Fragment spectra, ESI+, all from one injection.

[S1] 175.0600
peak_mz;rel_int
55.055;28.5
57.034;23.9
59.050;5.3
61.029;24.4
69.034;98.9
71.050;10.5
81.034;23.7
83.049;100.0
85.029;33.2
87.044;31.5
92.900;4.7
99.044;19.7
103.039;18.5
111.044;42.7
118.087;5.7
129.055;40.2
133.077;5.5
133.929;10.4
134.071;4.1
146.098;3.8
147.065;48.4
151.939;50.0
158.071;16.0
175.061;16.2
Likely formula C7H10O5 ([M+H]+, ion C7H11O5+). tR 5.5 min.
Annotated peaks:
  175.061 = C7H11O5+ precursor
  147.065 = C6H11O4+ (loss of CO)
  129.055 = C6H9O3+ (loss of CH2O2)
  111.044 = C6H7O2+ (loss of CH2O2 + H2O)
  103.039 = C4H7O3+ (loss of C3H4O2)
  99.044 = C5H7O2+ (loss of C2H4O3)
  87.044 = C4H7O2+ (loss of C3H4O3)
  85.029 = C4H5O2+ (loss of C3H6O3)
  83.049 = C5H7O+ (loss of C2H4O4)
  81.034 = C5H5O+ (loss of C2H6O4)
  71.050 = C4H7O+ (loss of C3H4O4)
  69.034 = C4H5O+ (loss of C3H6O4)
  61.029 = C2H5O2+ (loss of C5H6O3)
  59.050 = C3H7O+ (loss of C4H4O4)
  57.034 = C3H5O+ (loss of C4H6O4)
  55.055 = C4H7+ (loss of C3H4O5)
Candidates, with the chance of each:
  O=COC1COC2C(O)COC12 as [M+H]+ (41%)
  [2-(3,4-dihydroxyoxolan-2-yl)-2-hydroxyethyl] formate, O=COCC(O)C1OCC(O)C1O as [M+H-H2O]+ (6%)
  3,5,10,11-tetraoxatricyclo[6.2.1.02,6]undecan-7-ol, OC1C2COC(O2)C2OCOC12 as [M+H]+ (6%)
  none of these (47%)

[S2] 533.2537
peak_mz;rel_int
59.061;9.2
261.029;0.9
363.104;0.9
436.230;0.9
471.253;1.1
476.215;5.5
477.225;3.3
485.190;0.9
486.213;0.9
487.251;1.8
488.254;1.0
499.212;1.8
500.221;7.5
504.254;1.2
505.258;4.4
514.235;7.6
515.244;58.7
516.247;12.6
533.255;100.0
Ion formula probably C33H33N4O3+. tR 5.6 min.
Annotated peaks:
  533.255 = C33H33N4O3+ precursor
  515.244 = C33H31N4O2+ (loss of H2O)
  514.235 = C33H30N4O2+•
  505.258 = C32H33N4O2+ (loss of CO)
  500.221 = C32H28N4O2+•
  59.061 = C2H7N2+

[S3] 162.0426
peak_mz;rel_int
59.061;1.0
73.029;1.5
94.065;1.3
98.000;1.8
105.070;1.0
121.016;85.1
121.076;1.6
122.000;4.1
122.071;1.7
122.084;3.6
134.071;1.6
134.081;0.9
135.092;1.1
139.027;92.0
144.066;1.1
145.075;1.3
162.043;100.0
Probably not a sample metabolite as such: calcium adduct ion, CaC2H10N4O2+. tR 5.6 min.

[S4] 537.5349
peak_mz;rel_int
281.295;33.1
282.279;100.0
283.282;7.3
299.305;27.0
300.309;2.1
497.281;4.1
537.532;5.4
[M+H]+ of C34H68N2O2; a weak lead is N-[2-(hexadecanoylamino)ethyl]hexadecanamide, CCCCCCCCCCCCCCCC(=O)NCCNC(=O)CCCCCCCCCCCCCCC or something close to it. Likely class: Fatty Acyls. tR 5.6 min.
Annotated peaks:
  537.532 = C34H69N2O2+ precursor
  299.305 = C18H39N2O+
  282.279 = C18H36NO+
  281.295 = C18H37N2+
Candidates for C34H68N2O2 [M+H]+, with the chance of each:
  N-[2-(hexadecanoylamino)ethyl]hexadecanamide, CCCCCCCCCCCCCCCC(=O)NCCNC(=O)CCCCCCCCCCCCCCC (68%)
  none of these (32%)

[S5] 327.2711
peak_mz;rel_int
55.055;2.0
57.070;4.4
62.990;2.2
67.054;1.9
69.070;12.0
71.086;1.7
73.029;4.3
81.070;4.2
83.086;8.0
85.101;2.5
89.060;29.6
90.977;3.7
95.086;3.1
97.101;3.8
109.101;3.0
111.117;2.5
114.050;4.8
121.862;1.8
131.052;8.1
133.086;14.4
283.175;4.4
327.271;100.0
Fragments with one fitting formula: 111.117 C8H15+, 109.101 C8H13+, 97.101 C7H13+, 95.086 C7H11+, 89.060 C4H9O2+, 85.101 C6H13+, 83.086 C6H11+, 81.070 C6H9+, 73.029 C3H5O2+, 71.086 C5H11+, 69.070 C5H9+, 67.054 C5H7+, 57.070 C4H9+, 55.055 C4H7+. No confident formula. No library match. tR 5.6 min.

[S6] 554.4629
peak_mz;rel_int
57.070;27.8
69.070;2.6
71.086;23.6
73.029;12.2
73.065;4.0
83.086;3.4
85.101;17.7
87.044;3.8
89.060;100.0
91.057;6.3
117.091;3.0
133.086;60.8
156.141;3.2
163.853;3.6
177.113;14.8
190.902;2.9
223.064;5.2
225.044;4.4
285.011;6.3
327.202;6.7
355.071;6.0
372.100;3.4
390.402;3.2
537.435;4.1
[M+NH4]+ of C29H60O8; a weak lead is CCCCCCCCCCCCCCCOCCOCCOCCOCCOCCOCCOCCO or something close to it. Likely class: Organooxygen compounds. tR 5.6 min.
Annotated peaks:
  537.435 = C29H61O8+ (loss of NH3)
  327.202 = C14H31O8+
  85.101 = C6H13+
  73.029 = C3H5O2+
  71.086 = C5H11+
  57.070 = C4H9+
Candidates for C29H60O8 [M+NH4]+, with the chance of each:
  CCCCCCCCCCCCCCCOCCOCCOCCOCCOCCOCCOCCO (63%)
  none of these (37%)

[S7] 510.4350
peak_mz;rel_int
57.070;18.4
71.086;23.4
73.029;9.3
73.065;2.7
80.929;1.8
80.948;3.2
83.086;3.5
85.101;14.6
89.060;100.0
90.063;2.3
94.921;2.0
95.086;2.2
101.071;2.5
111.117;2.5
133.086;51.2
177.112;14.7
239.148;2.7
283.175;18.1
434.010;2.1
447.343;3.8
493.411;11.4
[M+NH4]+ of C27H56O7; a weak lead is CCCCCCCCCCCCCCCOCCOCCOCCOCCOCCOCCO or something close to it. Likely class: Organooxygen compounds. tR 5.7 min.
Annotated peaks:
  493.411 = C27H57O7+ (loss of NH3)
  283.175 = C12H27O7+
  85.101 = C6H13+
  73.029 = C3H5O2+
  71.086 = C5H11+
  57.070 = C4H9+
Candidates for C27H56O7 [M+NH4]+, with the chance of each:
  CCCCCCCCCCCCCCCOCCOCCOCCOCCOCCOCCO (57%)
  none of these (43%)

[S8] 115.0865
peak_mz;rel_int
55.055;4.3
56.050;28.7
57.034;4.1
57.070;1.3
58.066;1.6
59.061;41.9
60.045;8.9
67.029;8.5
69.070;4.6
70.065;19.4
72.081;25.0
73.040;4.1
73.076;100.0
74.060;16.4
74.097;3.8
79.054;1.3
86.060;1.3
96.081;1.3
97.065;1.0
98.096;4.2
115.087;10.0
Likely formula C5H10N2O ([M+H]+, ion C5H11N2O+). tR 5.7 min.
Annotated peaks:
  115.087 = C5H11N2O+ precursor
  74.060 = C3H8NO+ (loss of C2H3N)
  73.076 = C3H9N2+ (loss of C2H2O)
  73.040 = C2H5N2O+ (loss of C3H6)
  72.081 = C4H10N+ (loss of HNCO)
  70.065 = C4H8N+ (loss of CH3NO)
  67.029 = C3H3N2+ (loss of C2H8O)
  60.045 = C2H6NO+ (loss of C3H5N)
  59.061 = C2H7N2+ (loss of C3H4O)
  57.034 = C3H5O+ (loss of C2H6N2)
  56.050 = C3H6N+ (loss of C2H5NO)
  55.055 = C4H7+ (loss of CH4N2O)
Candidates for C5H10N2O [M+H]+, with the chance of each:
  N-(1-aminopropylidene)acetamide, CCC(N)=NC(C)=O (6%)
  N-ethanimidoyl-N-methylacetamide, CC(=N)N(C)C(C)=O (5%)
  none of these (89%)

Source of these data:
Source given for the study: environmental samples
MS platform: Q Exactive
Preparation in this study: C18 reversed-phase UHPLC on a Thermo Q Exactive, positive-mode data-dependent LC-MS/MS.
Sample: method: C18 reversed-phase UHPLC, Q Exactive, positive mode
Project: EMP 500 Metabolomics
Tags: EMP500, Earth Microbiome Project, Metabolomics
